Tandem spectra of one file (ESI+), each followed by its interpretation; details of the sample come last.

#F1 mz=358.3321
m/z=95.0856 | y=100 | ann=C7H11+ / m/z=57.0338 | y=77 | ann=C3H5O+ / m/z=75.0442 | y=74 | ann=C3H7O2+ / m/z=81.0700 | y=72 | ann=C6H9+ / m/z=97.1014 | y=71 | ann=C7H13+ / m/z=83.0855 | y=48 | ann=C6H11+ / m/z=109.1013 | y=47 | ann=C8H13+ / m/z=67.0544 | y=47 | ann=C5H7+ / m/z=69.0701 | y=33 | ann=C5H9+ / m/z=111.1171 | y=28 | ann=C8H15+ / m/z=123.1169 | y=21 | ann=C9H15+ / m/z=57.0701 | y=21 | ann=C4H9+ / m/z=55.0546 | y=21 | ann=C4H7+ / m/z=267.2678 | y=19 | ann=C18H35O+ / m/z=249.2574 | y=17 | ann=C18H33+ / m/z=125.1324 | y=16 | ann=C9H17+ / m/z=137.1327 | y=12 | ann=C10H17+ / m/z=103.0386 | y=10 | ann=C4H7O3+
Annotation: Ion C21H44NO3+, likely [M+NH4]+ of C21H40O3; structure open. A better scan would help confirm this. Retention 8.4 min.

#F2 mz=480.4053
m/z=137.0600 | y=100 | ann=C8H9O2+ / m/z=69.0700 | y=58 | ann=C5H9+ / m/z=177.0911 | y=49 | ann=C11H13O2+ / m/z=399.3270 | y=40 | ann=C27H43O2+ / m/z=95.0856 | y=38 | ann=C7H11+ / m/z=83.0856 | y=37 | ann=C6H11+ / m/z=153.0547 | y=36 | ann=C8H9O3+ / m/z=417.3361 | y=35 | ann=C27H45O3+ / m/z=81.0700 | y=31 | ann=C6H9+ / m/z=163.0757 | y=29 | ann=C10H11O2+ / m/z=55.0546 | y=23 | ann=C4H7+ / m/z=97.1012 | y=22 | ann=C7H13+ / m/z=191.1063 | y=20 | ann=C12H15O2+ / m/z=57.0702 | y=19 | ann=C4H9+ / m/z=109.1013 | y=16 | ann=C8H13+ / m/z=111.1169 | y=15 | ann=C8H15+ / m/z=151.0754 | y=13 | ann=C9H11O2+ / m/z=175.0754 | y=12 | ann=C11H11O2+
Annotation: Ion formula probably C29H54NO4+. This ion alone may not settle the call. Retention 9.0 min.

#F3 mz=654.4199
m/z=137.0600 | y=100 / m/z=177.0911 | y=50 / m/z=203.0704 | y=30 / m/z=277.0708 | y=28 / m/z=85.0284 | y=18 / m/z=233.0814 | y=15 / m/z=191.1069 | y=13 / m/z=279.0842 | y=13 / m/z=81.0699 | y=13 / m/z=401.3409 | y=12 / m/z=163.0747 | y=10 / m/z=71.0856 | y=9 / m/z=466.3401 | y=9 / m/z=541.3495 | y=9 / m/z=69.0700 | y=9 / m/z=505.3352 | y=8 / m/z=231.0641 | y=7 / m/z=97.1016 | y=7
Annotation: By mass alone: 97.1016 C7H13+, 71.0856 C5H11+, 69.0700 C5H9+. Tentative formulas, best first: C35H60NO10+, score 0.11. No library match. Retention 8.3 min.

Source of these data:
Species: Mus musculus
Instrument: Q Exactive
Project: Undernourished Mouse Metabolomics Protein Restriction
